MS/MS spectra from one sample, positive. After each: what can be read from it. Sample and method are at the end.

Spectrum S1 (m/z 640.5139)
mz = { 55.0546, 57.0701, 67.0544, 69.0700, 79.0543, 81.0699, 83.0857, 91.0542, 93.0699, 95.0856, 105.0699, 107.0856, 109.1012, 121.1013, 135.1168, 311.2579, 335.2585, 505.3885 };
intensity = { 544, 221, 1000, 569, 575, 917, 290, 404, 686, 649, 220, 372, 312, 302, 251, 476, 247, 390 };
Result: Ion C37H70NO7+, likely [M+NH4]+ of C37H66O7; structure open. This ion alone may not settle the call. It comes off at 220 s.
Assigned peaks: 55.0546: C4H7+; 57.0701: C4H9+; 67.0544: C5H7+; 69.0700: C5H9+; 79.0543: C6H7+; 81.0699: C6H9+; 83.0857: C6H11+; 91.0542: C7H7+; 93.0699: C7H9+; 95.0856: C7H11+; 105.0699: C8H9+; 107.0856: C8H11+; 109.1012: C8H13+; 121.1013: C9H13+; 135.1168: C10H15+; 311.2579: C19H35O3+; 335.2585: C21H35O3+

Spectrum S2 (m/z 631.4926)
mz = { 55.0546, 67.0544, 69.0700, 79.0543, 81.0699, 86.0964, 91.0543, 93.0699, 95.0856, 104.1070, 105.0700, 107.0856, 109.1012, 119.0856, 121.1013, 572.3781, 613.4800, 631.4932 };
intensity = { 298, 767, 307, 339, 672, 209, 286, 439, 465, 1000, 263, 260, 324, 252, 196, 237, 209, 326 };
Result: Small ions: 121.1013 C9H13+, 119.0856 C9H11+, 109.1012 C8H13+, 107.0856 C8H11+, 105.0700 C8H9+, 104.1070 C5H14NO+, 95.0856 C7H11+, 93.0699 C7H9+, 91.0543 C7H7+, 86.0964 C5H12N+, 81.0699 C6H9+, 79.0543 C6H7+, 69.0700 C5H9+, 67.0544 C5H7+, 55.0546 C4H7+. Possible markers: 104.1070 (choline), 91.0543 (benzyl or tropylium), 86.0964 (leucine or isoleucine immonium). It comes off at 221 s.

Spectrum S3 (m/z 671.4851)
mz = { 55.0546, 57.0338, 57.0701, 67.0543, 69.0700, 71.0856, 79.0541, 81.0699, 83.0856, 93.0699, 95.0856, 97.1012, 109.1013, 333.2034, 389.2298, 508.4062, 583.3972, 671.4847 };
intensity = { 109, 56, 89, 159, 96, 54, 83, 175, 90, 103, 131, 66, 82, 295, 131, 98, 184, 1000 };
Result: Tentative composition C39H68NaO7+. It comes off at 226 s.
Assigned peaks: 55.0546: C4H7+; 57.0338: C3H5O+; 57.0701: C4H9+; 67.0543: C5H7+; 69.0700: C5H9+; 71.0856: C5H11+; 79.0541: C6H7+; 81.0699: C6H9+; 83.0856: C6H11+; 93.0699: C7H9+; 95.0856: C7H11+; 97.1012: C7H13+; 109.1013: C8H13+; 333.2034: C18H30NaO4+; 389.2298: C21H34NaO5+; 583.3972: C34H56NaO6+ (loss of C5H12O); 671.4847: C39H68NaO7+ precursor

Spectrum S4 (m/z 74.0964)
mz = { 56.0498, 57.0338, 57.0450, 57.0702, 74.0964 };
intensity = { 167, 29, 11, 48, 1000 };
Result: Tentative composition C4H12N+. May be an in-source fragment. It comes off at 223 s.

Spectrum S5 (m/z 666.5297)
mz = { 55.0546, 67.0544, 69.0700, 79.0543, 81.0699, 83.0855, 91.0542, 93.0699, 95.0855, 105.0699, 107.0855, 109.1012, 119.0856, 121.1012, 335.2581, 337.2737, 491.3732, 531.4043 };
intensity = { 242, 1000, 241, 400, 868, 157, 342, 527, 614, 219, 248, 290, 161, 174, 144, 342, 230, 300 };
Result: Ion C39H72NO7+, likely [M+NH4]+ of C39H68O7; structure open. This ion alone may not settle the call. It comes off at 220 s.
Assigned peaks: 55.0546: C4H7+; 67.0544: C5H7+; 69.0700: C5H9+; 79.0543: C6H7+; 81.0699: C6H9+; 83.0855: C6H11+; 91.0542: C7H7+; 93.0699: C7H9+; 95.0855: C7H11+; 105.0699: C8H9+; 107.0855: C8H11+; 109.1012: C8H13+; 119.0856: C9H11+; 121.1012: C9H13+; 335.2581: C21H35O3+; 337.2737: C21H37O3+; 491.3732: C30H51O5+

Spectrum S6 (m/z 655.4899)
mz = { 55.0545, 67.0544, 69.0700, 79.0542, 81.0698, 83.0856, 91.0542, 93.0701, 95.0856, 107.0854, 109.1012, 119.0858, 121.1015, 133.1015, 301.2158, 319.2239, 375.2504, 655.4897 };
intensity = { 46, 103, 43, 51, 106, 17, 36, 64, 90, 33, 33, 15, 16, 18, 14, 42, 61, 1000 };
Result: Tentative composition C39H68NaO6+. It comes off at 222 s.
Assigned peaks: 55.0545: C4H7+; 67.0544: C5H7+; 69.0700: C5H9+; 79.0542: C6H7+; 81.0698: C6H9+; 83.0856: C6H11+; 91.0542: C7H7+; 93.0701: C7H9+; 95.0856: C7H11+; 107.0854: C8H11+; 109.1012: C8H13+; 119.0858: C9H11+; 121.1015: C9H13+; 133.1015: C10H13+; 301.2158: C20H29O2+; 319.2239: C18H32NaO3+; 375.2504: C21H36NaO4+; 655.4897: C39H68NaO6+ precursor

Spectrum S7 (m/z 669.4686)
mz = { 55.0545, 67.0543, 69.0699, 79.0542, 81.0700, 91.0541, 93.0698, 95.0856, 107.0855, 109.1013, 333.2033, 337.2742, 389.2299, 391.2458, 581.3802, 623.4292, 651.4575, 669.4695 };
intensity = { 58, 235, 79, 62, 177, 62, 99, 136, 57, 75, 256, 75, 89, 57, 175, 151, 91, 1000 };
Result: Tentative composition C39H66NaO7+. It comes off at 216 s.
Assigned peaks: 55.0545: C4H7+; 67.0543: C5H7+; 69.0699: C5H9+; 79.0542: C6H7+; 81.0700: C6H9+; 91.0541: C7H7+; 93.0698: C7H9+; 95.0856: C7H11+; 107.0855: C8H11+; 109.1013: C8H13+; 333.2033: C18H30NaO4+; 337.2742: C21H37O3+; 389.2299: C21H34NaO5+; 391.2458: C21H36NaO5+; 581.3802: C34H54NaO6+ (loss of C5H12O); 623.4292: C37H60NaO6+ (loss of C2H6O); 651.4575: C39H64NaO6+ (loss of H2O); 669.4695: C39H66NaO7+ precursor

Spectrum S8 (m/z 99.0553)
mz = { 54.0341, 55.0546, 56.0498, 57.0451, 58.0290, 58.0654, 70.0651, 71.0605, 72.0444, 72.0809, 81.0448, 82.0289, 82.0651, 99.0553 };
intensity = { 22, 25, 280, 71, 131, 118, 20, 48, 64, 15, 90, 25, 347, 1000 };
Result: The ion is C4H7N2O+. It comes off at 220 s.
Assigned peaks: 54.0341: C3H4N+ (loss of CH3NO); 56.0498: C3H6N+ (loss of HNCO); 57.0451: C2H5N2+ (loss of C2H2O); 58.0290: C2H4NO+ (loss of C2H3N); 71.0605: C3H7N2+ (loss of CO); 72.0444: C3H6NO+ (loss of HCN); 81.0448: C4H5N2+ (loss of H2O); 82.0289: C4H4NO+ (loss of NH3); 99.0553: C4H7N2O+ precursor

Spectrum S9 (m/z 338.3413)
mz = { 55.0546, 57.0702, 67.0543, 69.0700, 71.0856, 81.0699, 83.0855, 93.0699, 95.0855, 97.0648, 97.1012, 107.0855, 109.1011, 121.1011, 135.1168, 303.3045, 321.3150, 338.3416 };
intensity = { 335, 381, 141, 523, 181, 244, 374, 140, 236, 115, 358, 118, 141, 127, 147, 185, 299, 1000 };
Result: Ion C22H44NO+, likely [M+H]+ of C22H43NO; structure open. Class: Fatty Acyls. It comes off at 215 s.
Assigned peaks: 55.0546: C4H7+; 57.0702: C4H9+; 67.0543: C5H7+; 69.0700: C5H9+; 71.0856: C5H11+; 81.0699: C6H9+; 83.0855: C6H11+; 93.0699: C7H9+; 95.0855: C7H11+; 97.0648: C6H9O+; 97.1012: C7H13+; 107.0855: C8H11+; 109.1011: C8H13+; 121.1011: C9H13+; 135.1168: C10H15+; 303.3045: C22H39+ (loss of H2O + NH3); 321.3150: C22H41O+ (loss of NH3); 338.3416: C22H44NO+ precursor

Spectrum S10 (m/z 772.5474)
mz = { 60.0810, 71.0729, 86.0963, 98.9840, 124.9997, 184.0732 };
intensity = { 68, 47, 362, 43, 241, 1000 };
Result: Likely the lipid PC 34:3;O (C42H78NO9P, [M+H]+). It comes off at 216 s.
Assigned peaks: 60.0810: C3H10N+; 86.0963: C5H12N+; 98.9840: H4O4P+; 124.9997: C2H6O4P+; 184.0732: C5H15NO4P+

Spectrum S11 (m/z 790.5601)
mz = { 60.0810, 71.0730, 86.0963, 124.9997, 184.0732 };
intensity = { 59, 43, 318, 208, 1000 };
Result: Tentatively the lipid PC 34:2;O2 (C42H80NO10P, [M+H]+). It comes off at 215 s.
Assigned peaks: 60.0810: C3H10N+; 86.0963: C5H12N+; 124.9997: C2H6O4P+; 184.0732: C5H15NO4P+

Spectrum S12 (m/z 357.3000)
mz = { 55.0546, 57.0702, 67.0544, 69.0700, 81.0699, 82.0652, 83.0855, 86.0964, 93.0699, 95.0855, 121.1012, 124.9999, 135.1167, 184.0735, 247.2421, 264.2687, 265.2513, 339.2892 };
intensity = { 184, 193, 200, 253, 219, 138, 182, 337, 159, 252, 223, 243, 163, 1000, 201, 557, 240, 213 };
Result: Losses from the precursor: H2O to 339.2892. Small ions: 135.1167 C10H15+, 121.1012 C9H13+, 95.0855 C7H11+, 93.0699 C7H9+, 86.0964 C5H12N+, 83.0855 C6H11+, 82.0652 C5H8N+, 81.0699 C6H9+, 69.0700 C5H9+, 67.0544 C5H7+, 57.0702 C4H9+, 55.0546 C4H7+. It comes off at 218 s.

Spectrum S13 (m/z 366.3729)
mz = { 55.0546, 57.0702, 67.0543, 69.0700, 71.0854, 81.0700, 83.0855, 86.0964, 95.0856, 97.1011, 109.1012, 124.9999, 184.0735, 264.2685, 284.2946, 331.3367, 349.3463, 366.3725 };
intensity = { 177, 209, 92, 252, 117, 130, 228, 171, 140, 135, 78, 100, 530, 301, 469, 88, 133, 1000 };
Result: Losses from the precursor: NH3 to 349.3463, H2O + NH3 to 331.3367. Small ions: 109.1012 C8H13+, 97.1011 C7H13+, 95.0856 C7H11+, 86.0964 C5H12N+, 83.0855 C6H11+, 81.0700 C6H9+, 71.0854 C5H11+, 69.0700 C5H9+, 67.0543 C5H7+, 57.0702 C4H9+, 55.0546 C4H7+. It comes off at 223 s.

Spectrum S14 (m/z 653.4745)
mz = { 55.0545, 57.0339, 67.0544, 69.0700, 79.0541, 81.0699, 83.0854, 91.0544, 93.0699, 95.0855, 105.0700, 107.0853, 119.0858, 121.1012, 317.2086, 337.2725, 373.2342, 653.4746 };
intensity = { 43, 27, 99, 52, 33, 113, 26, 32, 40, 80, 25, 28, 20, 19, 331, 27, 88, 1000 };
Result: Tentative composition C39H66NaO6+. It comes off at 224 s.
Assigned peaks: 55.0545: C4H7+; 57.0339: C3H5O+; 67.0544: C5H7+; 69.0700: C5H9+; 79.0541: C6H7+; 81.0699: C6H9+; 83.0854: C6H11+; 91.0544: C7H7+; 93.0699: C7H9+; 95.0855: C7H11+; 105.0700: C8H9+; 107.0853: C8H11+; 119.0858: C9H11+; 121.1012: C9H13+; 317.2086: C18H30NaO3+; 337.2725: C19H38NaO3+; 373.2342: C21H34NaO4+; 653.4746: C39H66NaO6+ precursor

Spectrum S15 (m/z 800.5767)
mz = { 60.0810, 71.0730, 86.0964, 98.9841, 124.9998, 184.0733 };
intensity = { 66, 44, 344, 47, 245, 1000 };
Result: Tentative composition C44H83NO9P+. It comes off at 215 s.
Assigned peaks: 60.0810: C3H10N+; 86.0964: C5H12N+; 98.9841: H4O4P+; 124.9998: C2H6O4P+; 184.0733: C5H15NO4P+

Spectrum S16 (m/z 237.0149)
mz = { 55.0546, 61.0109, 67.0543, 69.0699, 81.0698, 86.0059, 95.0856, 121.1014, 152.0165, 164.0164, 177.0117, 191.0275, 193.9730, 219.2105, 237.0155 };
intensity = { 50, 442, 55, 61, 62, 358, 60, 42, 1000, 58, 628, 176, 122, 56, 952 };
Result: Tentatively 2-(4,5-dihydro-1,3-thiazol-2-yl)-1,3-benzothiazol-6-ol, Oc1ccc2nc(C3=NCCS3)sc2c1 (C10H8N2OS2, [M+H]+). Class: Benzothiazoles. It comes off at 217 s.
Chance of each structure for C10H8N2OS2 [M+H]+: 2-(4,5-dihydro-1,3-thiazol-2-yl)-1,3-benzothiazol-6-ol, Oc1ccc2nc(C3=NCCS3)sc2c1, p=0.52; 2-(4,5-dihydro-1,3-thiazol-2-yl)-1,2-benzothiazol-3-one, O=c1c2ccccc2sn1C1=NCCS1, p=0.04; 2-(4,5-dihydro-1,3-thiazol-2-yl)-1,3-benzothiazol-4-ol, Oc1cccc2sc(C3=NCCS3)nc12, p=0.04; not listed, p=0.40
Assigned peaks: 61.0109: C2H5S+; 86.0059: C3H4NS+; 152.0165: C7H6NOS+ (loss of C3H3NS); 164.0164: C8H6NOS+ (loss of C2H3NS); 177.0117: C8H5N2OS+ (loss of C2H4S); 191.0275: C9H7N2OS+ (loss of CH2S); 237.0155: C10H9N2OS2+ precursor

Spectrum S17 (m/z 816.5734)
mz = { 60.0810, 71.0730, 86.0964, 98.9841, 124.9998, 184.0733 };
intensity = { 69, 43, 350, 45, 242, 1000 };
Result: Tentative composition C44H83NO10P+. It comes off at 220 s.
Assigned peaks: 60.0810: C3H10N+; 86.0964: C5H12N+; 98.9841: H4O4P+; 124.9998: C2H6O4P+; 184.0733: C5H15NO4P+

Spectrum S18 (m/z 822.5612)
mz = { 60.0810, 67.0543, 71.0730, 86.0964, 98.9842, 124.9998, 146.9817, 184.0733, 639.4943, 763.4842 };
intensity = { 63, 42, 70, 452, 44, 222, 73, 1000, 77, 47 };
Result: Tentative composition C44H82NNaO9P+. This ion alone may not settle the call. It comes off at 216 s.
Assigned peaks: 60.0810: C3H10N+; 67.0543: C5H7+; 86.0964: C5H12N+; 146.9817: C2H5NaO4P+

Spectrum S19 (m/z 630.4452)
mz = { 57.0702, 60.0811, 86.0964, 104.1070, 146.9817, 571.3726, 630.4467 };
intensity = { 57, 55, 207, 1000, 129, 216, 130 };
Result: Tentatively the lipid LPC 24:0 (C32H66NO7P, [M+Na]+). It comes off at 218 s.
Assigned peaks: 57.0702: C4H9+; 60.0811: C3H10N+; 86.0964: C5H12N+; 104.1070: C5H14NO+; 146.9817: C2H5NaO4P+; 571.3726: C29H57NaO7P+ (loss of C3H9N); 630.4467: C32H66NNaO7P+ precursor

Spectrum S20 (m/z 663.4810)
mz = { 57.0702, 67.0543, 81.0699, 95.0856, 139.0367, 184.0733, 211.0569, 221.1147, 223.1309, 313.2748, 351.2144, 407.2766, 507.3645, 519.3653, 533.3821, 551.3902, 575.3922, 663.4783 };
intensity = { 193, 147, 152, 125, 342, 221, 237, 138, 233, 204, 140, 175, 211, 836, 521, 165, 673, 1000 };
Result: Ion C37H68NaO8+, likely [M+Na]+ of C37H68O8; structure open. It comes off at 217 s.
Assigned peaks: 57.0702: C4H9+; 67.0543: C5H7+; 81.0699: C6H9+; 95.0856: C7H11+; 139.0367: C5H8NaO3+; 184.0733: C9H12O4+•; 211.0569: C8H12NaO5+; 221.1147: C11H18NaO3+; 223.1309: C11H20NaO3+; 351.2144: C18H32NaO5+; 407.2766: C22H40NaO5+; 507.3645: C28H52NaO6+; 519.3653: C29H52NaO6+; 533.3821: C30H54NaO6+; 551.3902: C30H56NaO7+; 575.3922: C32H56NaO7+ (loss of C5H12O); 663.4783: C37H68NaO8+ precursor

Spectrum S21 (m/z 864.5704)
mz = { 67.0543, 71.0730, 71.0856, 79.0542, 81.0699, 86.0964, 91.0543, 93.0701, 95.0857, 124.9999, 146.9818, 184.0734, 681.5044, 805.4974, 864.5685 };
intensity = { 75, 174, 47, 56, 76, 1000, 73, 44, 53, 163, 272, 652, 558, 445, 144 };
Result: Tentative composition C46H84NNaO10P+. It comes off at 217 s.
Assigned peaks: 67.0543: C5H7+; 71.0856: C5H11+; 79.0542: C6H7+; 81.0699: C6H9+; 86.0964: C5H12N+; 91.0543: C7H7+; 93.0701: C7H9+; 95.0857: C7H11+; 146.9818: C2H5NaO4P+; 805.4974: C43H75NaO10P+ (loss of C3H9N); 864.5685: C46H84NNaO10P+ precursor

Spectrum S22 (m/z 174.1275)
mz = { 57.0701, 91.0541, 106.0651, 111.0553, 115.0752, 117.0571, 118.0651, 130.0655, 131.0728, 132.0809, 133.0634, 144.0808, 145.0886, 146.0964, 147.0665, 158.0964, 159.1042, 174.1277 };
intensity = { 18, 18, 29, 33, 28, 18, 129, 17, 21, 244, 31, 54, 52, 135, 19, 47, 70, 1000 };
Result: [M+H]+ of C12H15N, probably 2,2,4-Trimethyl-1,2-dihydroquinoline, CC1=CC(C)(C)Nc2ccccc21. It comes off at 227 s.
Chance of each structure for C12H15N [M+H]+: 2,2,4-Trimethyl-1,2-dihydroquinoline, CC1=CC(C)(C)Nc2ccccc21, p=0.85; not listed, p=0.15
Assigned peaks: 57.0701: C4H9+; 91.0541: C7H7+ (loss of C5H9N); 106.0651: C7H8N+ (loss of C5H8); 118.0651: C8H8N+ (loss of C4H8); 130.0655: C9H8N+ (loss of C3H8); 132.0809: C9H10N+ (loss of C3H6); 144.0808: C10H10N+ (loss of C2H6); 145.0886: C10H11N+•; 146.0964: C10H12N+ (loss of C2H4); 158.0964: C11H12N+ (loss of CH4); 159.1042: C11H13N+•; 174.1277: C12H16N+ precursor

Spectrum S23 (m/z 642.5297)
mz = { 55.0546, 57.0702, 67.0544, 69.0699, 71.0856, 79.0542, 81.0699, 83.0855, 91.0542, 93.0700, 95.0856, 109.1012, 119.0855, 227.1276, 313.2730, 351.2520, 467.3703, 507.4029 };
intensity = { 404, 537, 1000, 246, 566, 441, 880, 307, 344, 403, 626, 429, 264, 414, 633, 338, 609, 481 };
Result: Ion C37H72NO7+, likely [M+NH4]+ of C37H68O7; structure open. A better scan would help confirm this. It comes off at 219 s.
Assigned peaks: 55.0546: C4H7+; 57.0702: C4H9+; 67.0544: C5H7+; 69.0699: C5H9+; 71.0856: C5H11+; 79.0542: C6H7+; 81.0699: C6H9+; 83.0855: C6H11+; 91.0542: C7H7+; 93.0700: C7H9+; 95.0856: C7H11+; 109.1012: C8H13+; 119.0855: C9H11+; 227.1276: C12H19O4+; 313.2730: C19H37O3+; 351.2520: C21H35O4+

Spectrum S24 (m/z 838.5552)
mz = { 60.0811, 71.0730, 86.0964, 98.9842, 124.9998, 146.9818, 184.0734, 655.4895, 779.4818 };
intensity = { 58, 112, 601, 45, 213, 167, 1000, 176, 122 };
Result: Tentative composition C44H82NNaO10P+. This ion alone may not settle the call. It comes off at 223 s.
Assigned peaks: 60.0811: C3H10N+; 86.0964: C5H12N+; 146.9818: C2H5NaO4P+; 779.4818: C41H73NaO10P+ (loss of C3H9N)

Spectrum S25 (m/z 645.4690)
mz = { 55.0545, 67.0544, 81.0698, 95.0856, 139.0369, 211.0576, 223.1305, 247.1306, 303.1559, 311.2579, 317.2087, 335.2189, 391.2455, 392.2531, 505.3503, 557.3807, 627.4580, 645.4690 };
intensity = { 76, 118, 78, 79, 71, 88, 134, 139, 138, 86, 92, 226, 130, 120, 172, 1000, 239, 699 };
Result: Tentative composition C37H66NaO7+. It comes off at 219 s.
Assigned peaks: 55.0545: C4H7+; 67.0544: C5H7+; 81.0698: C6H9+; 95.0856: C7H11+; 139.0369: C5H8NaO3+; 211.0576: C8H12NaO5+; 223.1305: C11H20NaO3+; 247.1306: C13H20NaO3+; 303.1559: C16H24NaO4+; 311.2579: C19H35O3+; 317.2087: C18H30NaO3+; 335.2189: C18H32NaO4+; 391.2455: C21H36NaO5+; 505.3503: C28H50NaO6+; 557.3807: C32H54NaO6+ (loss of C5H12O); 627.4580: C37H64NaO6+ (loss of H2O); 645.4690: C37H66NaO7+ precursor

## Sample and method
Organism: Mus musculus
Mass spectrometer: Q Exactive
Preparation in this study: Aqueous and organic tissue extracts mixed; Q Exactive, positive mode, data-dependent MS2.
Material: oesophagus tissue
Extract: aqueous and organic extracts mixed
Method: Q Exactive, positive mode, ddMS2
Study: Mice GIMap Oesophagus Positive
